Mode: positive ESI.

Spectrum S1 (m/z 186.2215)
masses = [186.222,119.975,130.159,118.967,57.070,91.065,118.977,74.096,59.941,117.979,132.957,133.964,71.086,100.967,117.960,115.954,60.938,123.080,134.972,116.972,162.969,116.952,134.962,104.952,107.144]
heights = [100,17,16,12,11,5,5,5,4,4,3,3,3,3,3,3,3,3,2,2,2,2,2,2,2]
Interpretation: The ion is C12H28N+. Elutes at 6.0 min.

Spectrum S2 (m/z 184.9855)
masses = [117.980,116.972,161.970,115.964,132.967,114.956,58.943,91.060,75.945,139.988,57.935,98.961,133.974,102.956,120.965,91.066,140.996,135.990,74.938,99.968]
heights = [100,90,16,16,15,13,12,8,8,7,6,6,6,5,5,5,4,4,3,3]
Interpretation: Likely inorganic or metal-containing ion. Estimated probability 0.80. Elutes at 5.9 min.

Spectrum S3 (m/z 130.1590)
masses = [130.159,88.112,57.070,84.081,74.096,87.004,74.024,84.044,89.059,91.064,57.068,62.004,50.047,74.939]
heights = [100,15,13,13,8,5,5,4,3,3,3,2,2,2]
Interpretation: The ion is C8H20N+. May be an in-source fragment. Elutes at 5.8 min.

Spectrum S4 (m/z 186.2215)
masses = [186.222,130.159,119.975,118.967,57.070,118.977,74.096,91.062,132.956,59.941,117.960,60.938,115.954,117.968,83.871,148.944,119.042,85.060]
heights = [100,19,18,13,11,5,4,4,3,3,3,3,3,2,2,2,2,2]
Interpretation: The ion is C12H28N+. Elutes at 5.8 min.

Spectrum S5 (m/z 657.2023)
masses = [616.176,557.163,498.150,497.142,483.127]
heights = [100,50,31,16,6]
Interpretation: Candidate ion formulas, none certain: C42H29N2O6+ (95% of fragment height). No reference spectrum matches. Elutes at 6.2 min.

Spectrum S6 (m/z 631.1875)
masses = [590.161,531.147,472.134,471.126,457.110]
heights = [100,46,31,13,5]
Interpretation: Candidate ion formulas, none certain: C24H37N2NaO14P+ (97% of fragment height). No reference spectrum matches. Elutes at 5.9 min.

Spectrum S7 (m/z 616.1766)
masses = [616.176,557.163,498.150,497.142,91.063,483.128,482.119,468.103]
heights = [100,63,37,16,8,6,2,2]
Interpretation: Candidate ion formulas, none certain: C28H30N3O13+ (93% of fragment height). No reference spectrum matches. Elutes at 6.1 min.

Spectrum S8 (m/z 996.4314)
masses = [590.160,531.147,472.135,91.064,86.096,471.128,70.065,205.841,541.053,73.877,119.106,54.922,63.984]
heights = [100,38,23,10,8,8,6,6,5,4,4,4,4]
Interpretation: Fragments with one fitting formula: 86.096 C5H12N+, 70.065 C4H8N+. No formula scored well. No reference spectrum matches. Elutes at 5.8 min.

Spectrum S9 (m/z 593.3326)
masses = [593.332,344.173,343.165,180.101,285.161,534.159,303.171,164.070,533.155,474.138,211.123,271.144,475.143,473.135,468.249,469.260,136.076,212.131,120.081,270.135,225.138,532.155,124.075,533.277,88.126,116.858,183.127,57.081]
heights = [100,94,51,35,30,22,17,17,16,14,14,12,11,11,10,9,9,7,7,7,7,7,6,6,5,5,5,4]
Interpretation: Tentative composition C33H45N4O6+. Estimated probability 0.74. Elutes at 6.0 min.
Chance of each structure for C33H44N4O6 [M+H]+: CCC1=C(C)C(CC2=NC(=Cc3[nH]c(CC4NC(=O)C(C)C4CC)c(C)c3CCC(=O)O)C(CCC(=O)O)=C2C)NC1=O (in silico) (0.17); something else (0.83)
Assigned peaks: 120.081 = C8H10N+; 124.075 = C7H10NO+; 136.076 = C8H10NO+; 164.070 = C9H10NO2+; 180.101 = C10H14NO2+; 211.123 = C14H15N2+; 225.138 = C15H17N2+; 271.144 = C16H19N2O2+; 285.161 = C17H21N2O2+; 303.171 = C17H23N2O3+; 343.165 = C19H23N2O4+; 344.173 = C19H24N2O4+•; 468.249 = C26H34N3O5+; 469.260 = C28H37O6+; 533.277 = C30H37N4O5+ (C3H8O lost); 593.332 = precursor

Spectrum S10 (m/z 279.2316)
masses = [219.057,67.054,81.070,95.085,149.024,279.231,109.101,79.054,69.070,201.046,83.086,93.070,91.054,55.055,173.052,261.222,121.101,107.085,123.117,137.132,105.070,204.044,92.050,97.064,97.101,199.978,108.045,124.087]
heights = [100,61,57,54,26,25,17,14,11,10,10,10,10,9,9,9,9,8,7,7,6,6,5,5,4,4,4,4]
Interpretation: The ion is C18H31O2+. Estimated probability 1.00. Elutes at 5.9 min.
Assigned peaks: 55.055 = C4H7+; 67.054 = C5H7+; 69.070 = C5H9+; 79.054 = C6H7+; 81.070 = C6H9+; 83.086 = C6H11+; 91.054 = C7H7+; 93.070 = C7H9+; 95.085 = C7H11+; 97.064 = C6H9O+; 97.101 = C7H13+; 105.070 = C8H9+; 107.085 = C8H11+; 109.101 = C8H13+; 121.101 = C9H13+; 123.117 = C9H15+; 137.132 = C10H17+; 261.222 = C18H29O+ (H2O lost); 279.231 = precursor

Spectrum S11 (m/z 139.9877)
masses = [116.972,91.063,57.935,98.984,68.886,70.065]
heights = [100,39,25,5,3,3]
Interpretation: Likely inorganic or metal-containing ion. A better scan would help confirm this. Estimated probability 0.78. Elutes at 6.1 min.

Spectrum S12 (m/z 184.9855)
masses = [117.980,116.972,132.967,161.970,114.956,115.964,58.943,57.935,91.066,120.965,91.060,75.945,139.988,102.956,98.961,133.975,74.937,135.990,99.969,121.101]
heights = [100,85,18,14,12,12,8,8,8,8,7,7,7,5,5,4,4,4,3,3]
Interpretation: Likely inorganic or metal-containing ion. Estimated probability 0.80. Elutes at 6.0 min.

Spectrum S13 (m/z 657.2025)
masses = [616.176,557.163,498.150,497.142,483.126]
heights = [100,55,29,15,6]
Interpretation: Candidate ion formulas, none certain: C42H29N2O6+ (96% of fragment height). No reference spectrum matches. Elutes at 6.1 min.

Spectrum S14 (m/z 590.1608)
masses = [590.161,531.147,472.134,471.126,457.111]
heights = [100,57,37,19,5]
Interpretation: Candidate ion formulas, none certain: C26H28N3O13+ (91% of fragment height). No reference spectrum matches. Elutes at 5.9 min.

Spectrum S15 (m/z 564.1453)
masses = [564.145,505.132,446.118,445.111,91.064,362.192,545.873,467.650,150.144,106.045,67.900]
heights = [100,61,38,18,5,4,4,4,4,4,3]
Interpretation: Candidate ion formulas, none certain: C31H27NNaO6S+ (69% of fragment height). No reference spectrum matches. Elutes at 6.0 min.

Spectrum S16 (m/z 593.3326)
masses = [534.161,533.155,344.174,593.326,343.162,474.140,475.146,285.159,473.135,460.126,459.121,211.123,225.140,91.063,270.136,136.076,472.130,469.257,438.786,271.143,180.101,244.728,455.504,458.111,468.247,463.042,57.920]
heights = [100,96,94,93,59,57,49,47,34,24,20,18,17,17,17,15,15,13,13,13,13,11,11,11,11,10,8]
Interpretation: Tentative composition C33H45N4O6+. A better scan would help confirm this. Elutes at 5.9 min.

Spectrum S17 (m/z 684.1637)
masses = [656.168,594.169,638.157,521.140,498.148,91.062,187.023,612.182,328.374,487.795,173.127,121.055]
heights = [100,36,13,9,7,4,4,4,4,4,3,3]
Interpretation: Mass differences fit CO to 656.168, CH2O2 to 638.157. No formula scored well. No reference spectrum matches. Elutes at 6.1 min.

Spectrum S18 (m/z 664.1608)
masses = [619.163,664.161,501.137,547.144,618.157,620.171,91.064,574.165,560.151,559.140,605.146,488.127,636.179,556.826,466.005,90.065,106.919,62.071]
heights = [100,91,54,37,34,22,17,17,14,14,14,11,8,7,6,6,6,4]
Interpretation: Mass differences fit CO2 to 620.171, CH2O2 to 618.157, C6H8O6 to 488.127. Candidate ion formulas, none certain: C28H30N3O16+ (73% of fragment height). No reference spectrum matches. Elutes at 6.2 min.

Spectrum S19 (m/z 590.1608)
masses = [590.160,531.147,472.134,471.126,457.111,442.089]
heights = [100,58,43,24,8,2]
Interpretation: Candidate ion formulas, none certain: C26H28N3O13+ (91% of fragment height). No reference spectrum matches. Elutes at 6.0 min.

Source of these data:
Organism or sample type: Mus musculus
Instrument: Q Exactive
Genotype: heterozygous Baat knockout
Material: feces
Extract: 70% methanol
Title: BAAT knockout mouse metabolome
